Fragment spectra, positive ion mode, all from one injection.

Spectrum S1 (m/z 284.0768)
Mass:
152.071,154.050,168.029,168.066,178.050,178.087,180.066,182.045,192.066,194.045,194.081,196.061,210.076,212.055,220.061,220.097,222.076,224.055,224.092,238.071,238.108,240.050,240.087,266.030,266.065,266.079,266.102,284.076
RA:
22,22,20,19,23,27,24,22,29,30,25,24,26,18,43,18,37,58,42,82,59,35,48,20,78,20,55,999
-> Ion C12H14NO7+, likely [M+H]+ of C12H13NO7; structure open. Observed at 0.9 min.
Chance of each structure for C12H13NO7 [M+H]+: 20% O=C(O)CCC(Nc1cc(C(=O)O)ccc1O)C(=O)O; 9% O=C(O)CCC(Nc1c(O)cccc1C(=O)O)C(=O)O; 71% other
Annotated peaks: 284.076 C12H14NO7+ precursor; 240.087 C11H14NO5+ (CO2 lost); 238.071 C11H12NO5+ (CH2O2 lost); 224.055 C10H10NO5+ (C2H4O2 lost); 222.076 C11H12NO4+ (CH2O3 lost); 220.061 C11H10NO4+ (CH2O2 + H2O lost); 212.055 C9H10NO5+ (C3H4O2 lost); 196.061 C9H10NO4+ (C3H4O3 lost); 194.081 C10H12NO3+ (C2H2O4 lost); 194.045 C9H8NO4+ (C3H6O3 lost); 192.066 C10H10NO3+ (C2H4O4 lost); 182.045 C8H8NO4+ (C4H6O3 lost); 180.066 C9H10NO3+ (C3H4O4 lost); 178.087 C10H12NO2+ (C2H2O5 lost); 178.050 C9H8NO3+ (C3H6O4 lost); 168.066 C8H10NO3+ (C4H4O4 lost); 168.029 C7H6NO4+ (C5H8O3 lost); 154.050 C7H8NO3+ (C5H6O4 lost); 152.071 C8H10NO2+ (C4H4O5 lost)

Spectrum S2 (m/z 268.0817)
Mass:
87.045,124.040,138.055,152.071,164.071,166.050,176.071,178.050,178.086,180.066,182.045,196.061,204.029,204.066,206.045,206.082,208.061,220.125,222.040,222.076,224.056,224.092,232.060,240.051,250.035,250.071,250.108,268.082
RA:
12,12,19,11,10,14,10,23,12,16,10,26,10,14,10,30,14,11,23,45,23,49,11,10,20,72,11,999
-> The ion is C12H14NO6+. Observed at 0.9 min.
Annotated peaks: 268.082 C12H14NO6+ precursor; 240.051 C10H10NO6+ (C2H4 lost); 224.092 C11H14NO4+ (CO2 lost); 224.056 C10H10NO5+ (C2H4O lost); 222.040 C10H8NO5+ (C2H6O lost); 208.061 C10H10NO4+ (C2H4O2 lost); 206.082 C11H12NO3+ (CH2O3 lost); 206.045 C10H8NO4+ (C2H6O2 lost); 204.066 C11H10NO3+ (CH2O2 + H2O lost); 204.029 C10H6NO4+ (C2H8O2 lost); 196.061 C9H10NO4+ (C3H4O2 lost); 182.045 C8H8NO4+ (C4H6O2 lost); 180.066 C9H10NO3+ (C3H4O3 lost); 178.086 C10H12NO2+ (C2H2O4 lost); 178.050 C9H8NO3+ (C3H6O3 lost); 176.071 C10H10NO2+ (C2H4O4 lost); 166.050 C8H8NO3+ (C4H6O3 lost); 164.071 C9H10NO2+ (C3H4O4 lost); 152.071 C8H10NO2+ (C4H4O4 lost); 138.055 C7H8NO2+ (C5H6O4 lost); 124.040 C6H6NO2+ (C6H8O4 lost); 87.045 C4H7O2+ (C8H7NO4 lost)

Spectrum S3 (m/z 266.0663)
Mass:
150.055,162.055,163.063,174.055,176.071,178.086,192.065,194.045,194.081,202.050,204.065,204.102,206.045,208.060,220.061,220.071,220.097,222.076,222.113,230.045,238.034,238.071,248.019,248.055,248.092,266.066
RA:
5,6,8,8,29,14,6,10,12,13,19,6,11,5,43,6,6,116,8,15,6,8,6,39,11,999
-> Ion C12H12NO6+, likely [M+H]+ of C12H11NO6; structure open. Observed at 1.0 min.
Annotated peaks: 266.066 C12H12NO6+ precursor; 248.055 C12H10NO5+ (H2O lost); 230.045 C12H8NO4+ (2 H2O lost); 222.076 C11H12NO4+ (CO2 lost); 220.061 C11H10NO4+ (CH2O2 lost); 206.045 C10H8NO4+ (C2H4O2 lost); 204.065 C11H10NO3+ (CH2O3 lost); 202.050 C11H8NO3+ (CH2O2 + H2O lost); 194.045 C9H8NO4+ (C3H4O2 lost); 192.065 C10H10NO3+ (C2H2O3 lost); 178.086 C10H12NO2+ (C2O4 lost); 176.071 C10H10NO2+ (C2H2O4 lost); 174.055 C10H8NO2+ (C2H4O4 lost); 162.055 C9H8NO2+ (C3H4O4 lost); 150.055 C8H8NO2+ (C4H4O4 lost)

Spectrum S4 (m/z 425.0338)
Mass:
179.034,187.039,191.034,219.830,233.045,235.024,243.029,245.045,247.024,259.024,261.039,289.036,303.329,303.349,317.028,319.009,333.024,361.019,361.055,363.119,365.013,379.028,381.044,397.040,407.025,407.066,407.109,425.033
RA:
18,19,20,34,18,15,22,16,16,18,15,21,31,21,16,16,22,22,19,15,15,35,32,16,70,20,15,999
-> Neutral losses: H2O to 407.025, CO to 397.040, CH2O2 + H2O to 361.019. No formula scored well. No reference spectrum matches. Observed at 0.9 min.

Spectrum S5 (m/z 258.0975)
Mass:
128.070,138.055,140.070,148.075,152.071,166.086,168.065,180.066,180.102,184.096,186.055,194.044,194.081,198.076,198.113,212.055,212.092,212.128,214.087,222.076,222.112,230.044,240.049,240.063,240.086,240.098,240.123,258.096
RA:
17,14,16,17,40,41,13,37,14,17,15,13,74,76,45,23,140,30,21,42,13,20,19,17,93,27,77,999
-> Neutral losses: CH2O2 to 212.092, C2H4O2 to 198.076, CH2O2 + H2O to 194.081. No formula scored well. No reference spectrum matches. Observed at 0.8 min.

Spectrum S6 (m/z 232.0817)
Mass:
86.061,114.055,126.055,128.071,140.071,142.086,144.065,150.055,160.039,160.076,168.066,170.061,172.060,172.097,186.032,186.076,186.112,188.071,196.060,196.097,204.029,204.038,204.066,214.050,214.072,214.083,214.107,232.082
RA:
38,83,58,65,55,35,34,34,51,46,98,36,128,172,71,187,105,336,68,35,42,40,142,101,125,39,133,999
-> Ion formula probably C9H14NO6+. Class: Carboxylic acids and derivatives. Observed at 0.9 min.
Annotated peaks: 232.082 C9H14NO6+ precursor; 214.072 C9H12NO5+ (H2O lost); 196.060 C9H10NO4+ (2 H2O lost); 186.076 C8H12NO4+ (CH2O2 lost); 172.060 C7H10NO4+ (C2H4O2 lost); 168.066 C8H10NO3+ (CH2O2 + H2O lost); 160.039 C9H6NO2+ (H8O4 lost); 150.055 C8H8NO2+ (CH6O4 lost); 144.065 C6H10NO3+ (C3H4O3 lost); 142.086 C7H12NO2+ (C2H2O4 lost); 140.071 C7H10NO2+ (C2H4O4 lost); 128.071 C6H10NO2+ (C3H4O4 lost); 126.055 C6H8NO2+ (C3H6O4 lost); 114.055 C5H8NO2+ (C4H6O4 lost); 86.061 C4H8NO+ (C5H6O5 lost)

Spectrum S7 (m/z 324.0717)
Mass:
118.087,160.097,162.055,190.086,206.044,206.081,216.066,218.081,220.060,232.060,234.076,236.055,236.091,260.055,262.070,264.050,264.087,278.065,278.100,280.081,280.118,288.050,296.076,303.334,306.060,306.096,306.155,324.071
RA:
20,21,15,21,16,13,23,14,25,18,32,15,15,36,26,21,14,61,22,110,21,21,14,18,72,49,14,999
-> Ion formula probably C14H14NO8+. Observed at 0.9 min.

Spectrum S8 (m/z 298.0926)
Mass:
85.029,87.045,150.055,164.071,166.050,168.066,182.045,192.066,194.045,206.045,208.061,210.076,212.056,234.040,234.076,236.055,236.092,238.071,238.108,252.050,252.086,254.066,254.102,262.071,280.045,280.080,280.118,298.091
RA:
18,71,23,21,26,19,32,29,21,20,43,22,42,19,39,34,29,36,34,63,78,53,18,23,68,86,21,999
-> Neutral losses: C5H8O4 to 166.050. Small ions: 87.045 C4H7O2+, 85.029 C4H5O2+. No formula scored well. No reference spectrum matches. Observed at 0.9 min.

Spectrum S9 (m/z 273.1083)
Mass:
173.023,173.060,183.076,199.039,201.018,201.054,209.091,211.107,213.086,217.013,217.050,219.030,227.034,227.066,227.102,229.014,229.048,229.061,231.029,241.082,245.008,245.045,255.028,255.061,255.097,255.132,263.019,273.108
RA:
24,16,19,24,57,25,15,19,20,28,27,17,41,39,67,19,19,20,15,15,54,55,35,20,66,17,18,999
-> Ion formula probably C11H17N2O6+. Another ion of the same compound would help confirm this. Observed at 0.8 min.

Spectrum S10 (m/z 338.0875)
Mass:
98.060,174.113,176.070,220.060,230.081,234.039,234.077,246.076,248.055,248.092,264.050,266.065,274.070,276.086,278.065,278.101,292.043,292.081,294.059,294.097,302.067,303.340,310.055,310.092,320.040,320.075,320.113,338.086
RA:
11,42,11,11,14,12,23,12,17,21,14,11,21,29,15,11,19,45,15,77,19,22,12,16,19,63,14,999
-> Neutral losses: 2 H2O to 302.067. Small ions: 98.060 C5H8NO+. No formula scored well. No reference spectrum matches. Observed at 0.9 min.

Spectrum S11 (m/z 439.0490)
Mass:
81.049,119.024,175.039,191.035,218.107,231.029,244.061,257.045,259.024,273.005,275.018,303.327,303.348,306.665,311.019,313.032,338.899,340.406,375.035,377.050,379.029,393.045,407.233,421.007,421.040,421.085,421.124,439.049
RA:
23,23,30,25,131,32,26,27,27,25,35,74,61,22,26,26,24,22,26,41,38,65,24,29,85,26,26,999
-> Neutral losses: H2O to 421.040, CH2O2 to 393.045, C2H4O2 to 379.029, CH2O2 + H2O to 375.035. No formula scored well. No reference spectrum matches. Observed at 0.9 min.

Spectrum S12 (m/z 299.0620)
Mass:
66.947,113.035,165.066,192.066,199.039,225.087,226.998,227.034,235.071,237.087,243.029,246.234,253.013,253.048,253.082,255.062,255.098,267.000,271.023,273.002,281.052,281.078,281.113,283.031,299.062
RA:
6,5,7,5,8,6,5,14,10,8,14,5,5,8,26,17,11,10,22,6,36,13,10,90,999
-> Neutral losses: H2O to 281.052. Small ions: 113.035 C4H5N2O2+. No formula scored well. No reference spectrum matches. Observed at 1.0 min.

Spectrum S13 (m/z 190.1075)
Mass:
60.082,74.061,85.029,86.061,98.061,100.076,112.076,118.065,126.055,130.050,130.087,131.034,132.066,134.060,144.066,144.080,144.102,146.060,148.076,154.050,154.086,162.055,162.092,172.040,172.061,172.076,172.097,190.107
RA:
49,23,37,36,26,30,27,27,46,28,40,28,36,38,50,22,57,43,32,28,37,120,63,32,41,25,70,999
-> The ion is C8H16NO4+. Observed at 0.8 min.
Annotated peaks: 190.107 C8H16NO4+ precursor; 172.097 C8H14NO3+ (H2O lost); 154.086 C8H12NO2+ (2 H2O lost); 144.102 C7H14NO2+ (CH2O2 lost); 144.066 C6H10NO3+ (C2H6O lost); 132.066 C5H10NO3+ (C3H6O lost); 131.034 C5H7O4+ (C3H9N lost); 130.087 C6H12NO2+ (C2H4O2 lost); 130.050 C5H8NO3+ (C3H8O lost); 126.055 C6H8NO2+ (C2H8O2 lost); 118.065 C8H8N+ (H8O4 lost); 112.076 C6H10NO+ (C2H6O3 lost); 100.076 C5H10NO+ (C3H6O3 lost); 98.061 C5H8NO+ (C3H8O3 lost); 86.061 C4H8NO+ (C4H8O3 lost); 85.029 C4H5O2+ (C4H11NO2 lost); 74.061 C3H8NO+ (C5H8O3 lost); 60.082 C3H10N+ (C5H6O4 lost)

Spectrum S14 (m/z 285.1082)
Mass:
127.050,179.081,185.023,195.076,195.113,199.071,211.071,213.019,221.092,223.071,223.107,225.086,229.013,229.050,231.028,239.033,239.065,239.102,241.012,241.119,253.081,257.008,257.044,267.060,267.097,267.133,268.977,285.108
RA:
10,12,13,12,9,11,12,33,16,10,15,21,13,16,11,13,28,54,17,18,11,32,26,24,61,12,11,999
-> Neutral losses: CO2 to 241.119, CH2O2 + H2O to 221.092. No formula scored well. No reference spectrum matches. Observed at 0.8 min.

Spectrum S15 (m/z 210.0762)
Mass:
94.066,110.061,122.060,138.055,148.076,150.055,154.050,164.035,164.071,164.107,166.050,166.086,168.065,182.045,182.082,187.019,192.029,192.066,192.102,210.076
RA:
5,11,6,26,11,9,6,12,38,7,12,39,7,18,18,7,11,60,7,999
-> Ion C10H12NO4+, likely [M+H]+ of C10H11NO4; structure open. Observed at 0.9 min.
Annotated peaks: 210.076 C10H12NO4+ precursor; 192.066 C10H10NO3+ (H2O lost); 182.082 C9H12NO3+ (CO lost); 182.045 C8H8NO4+ (C2H4 lost); 168.065 C8H10NO3+ (C2H2O lost); 166.086 C9H12NO2+ (CO2 lost); 166.050 C8H8NO3+ (C2H4O lost); 164.071 C9H10NO2+ (CH2O2 lost); 164.035 C8H6NO3+ (C2H6O lost); 154.050 C7H8NO3+ (C3H4O lost); 150.055 C8H8NO2+ (C2H4O2 lost); 148.076 C9H10NO+ (CH2O3 lost); 138.055 C7H8NO2+ (C3H4O2 lost); 122.060 C7H8NO+ (C3H4O3 lost); 110.061 C6H8NO+ (C4H4O3 lost); 94.066 C6H8N+ (C4H4O4 lost)

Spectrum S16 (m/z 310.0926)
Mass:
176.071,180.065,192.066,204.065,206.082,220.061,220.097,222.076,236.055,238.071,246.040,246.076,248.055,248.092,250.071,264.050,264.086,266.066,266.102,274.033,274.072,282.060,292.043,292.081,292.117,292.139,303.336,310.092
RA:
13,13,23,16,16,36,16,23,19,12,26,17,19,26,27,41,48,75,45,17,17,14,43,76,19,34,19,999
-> Ion formula probably C14H16NO7+. Observed at 0.9 min.

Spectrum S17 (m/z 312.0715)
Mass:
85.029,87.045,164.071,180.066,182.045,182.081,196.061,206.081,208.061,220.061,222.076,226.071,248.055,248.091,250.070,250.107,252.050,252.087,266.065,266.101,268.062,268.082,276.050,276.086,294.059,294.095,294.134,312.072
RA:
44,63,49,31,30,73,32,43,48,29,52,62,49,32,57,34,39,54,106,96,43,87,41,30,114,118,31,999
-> Ion formula probably C13H14NO8+. Observed at 0.8 min.

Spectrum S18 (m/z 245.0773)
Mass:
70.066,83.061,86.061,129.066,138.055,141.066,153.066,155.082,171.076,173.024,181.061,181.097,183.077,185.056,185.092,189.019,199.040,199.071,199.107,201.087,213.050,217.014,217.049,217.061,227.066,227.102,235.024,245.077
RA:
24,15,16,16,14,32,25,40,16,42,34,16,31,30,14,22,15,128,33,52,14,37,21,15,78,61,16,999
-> Ion formula probably C9H13N2O6+. Class: Carboxylic acids and derivatives. Observed at 0.8 min.
Annotated peaks: 245.077 C9H13N2O6+ precursor; 201.087 C8H13N2O4+ (CO2 lost); 199.071 C8H11N2O4+ (CH2O2 lost); 185.056 C7H9N2O4+ (C2H4O2 lost); 183.077 C8H11N2O3+ (CH2O3 lost); 181.061 C8H9N2O3+ (CH2O2 + H2O lost); 171.076 C7H11N2O3+ (C2H2O3 lost); 155.082 C7H11N2O2+ (C2H2O4 lost); 153.066 C7H9N2O2+ (C2H4O4 lost); 141.066 C6H9N2O2+ (C3H4O4 lost); 138.055 C7H8NO2+ (C2H5NO4 lost); 129.066 C5H9N2O2+ (C4H4O4 lost); 86.061 C4H8NO+ (C5H5NO5 lost); 83.061 C4H7N2+ (C5H6O6 lost); 70.066 C4H8N+ (C5H5NO6 lost)

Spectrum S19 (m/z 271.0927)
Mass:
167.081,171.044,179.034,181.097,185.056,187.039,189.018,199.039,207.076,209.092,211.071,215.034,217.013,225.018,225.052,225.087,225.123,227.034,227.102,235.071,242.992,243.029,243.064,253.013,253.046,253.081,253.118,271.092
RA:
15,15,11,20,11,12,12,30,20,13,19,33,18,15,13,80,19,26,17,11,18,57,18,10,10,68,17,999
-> Neutral losses: C2H6O to 225.052. No formula scored well. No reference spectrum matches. Observed at 0.9 min.

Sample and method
Acquired on: Orbitrap QExactive HF
Preparation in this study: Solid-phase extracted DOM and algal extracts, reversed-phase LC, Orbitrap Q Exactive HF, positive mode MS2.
Sample metadata: material: Suwannee River NOM reference standard; run type: standard
Title: DOM Interlab-LCMS 2021 - lab15
Repository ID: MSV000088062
